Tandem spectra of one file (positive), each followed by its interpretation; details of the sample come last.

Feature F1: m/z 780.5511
226.1801,"11.1" = C13H24NO2+
227.1833,"1.6"
228.1958,"15.4" = C13H26NO2+
229.1991,"2.0"
244.1907,"9.6" = C13H26NO3+
245.1939,"1.3"
780.5512,"100.0" = C42H80NNaO8P+ precursor
What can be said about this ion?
Ion C42H80NNaO8P+, likely [M+Na]+ of C42H80NO8P; structure open. This scan alone may not settle the call. Estimated probability 0.82.

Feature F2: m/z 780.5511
69.0699,"5.2" = C5H9+
81.0699,"5.1" = C6H9+
83.0855,"4.3" = C6H11+
86.0964,"23.0" = C5H12N+
95.0855,"4.6" = C7H11+
146.9818,"38.2" = C2H5NaO4P+
575.5029,"5.1"
597.4850,"25.6"
721.4773,"26.7" = C39H71NaO8P+ loss of C3H9N
780.5512,"100.0" = C42H80NNaO8P+ precursor
What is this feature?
Ion C42H80NNaO8P+, likely [M+Na]+ of C42H80NO8P; structure open. Likely class: Glycerophospholipids. Estimated probability 0.89.

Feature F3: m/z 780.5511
69.0699,"4.9" = C5H9+
81.0699,"4.6" = C6H9+
83.0855,"3.8" = C6H11+
86.0964,"21.5" = C5H12N+
95.0855,"4.5" = C7H11+
146.9818,"36.0" = C2H5NaO4P+
575.5024,"4.8"
597.4849,"26.6"
721.4774,"27.6" = C39H71NaO8P+ loss of C3H9N
780.5513,"100.0" = C42H80NNaO8P+ precursor
Best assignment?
Ion C42H80NNaO8P+, likely [M+Na]+ of C42H80NO8P; structure open. Estimated probability 0.88.
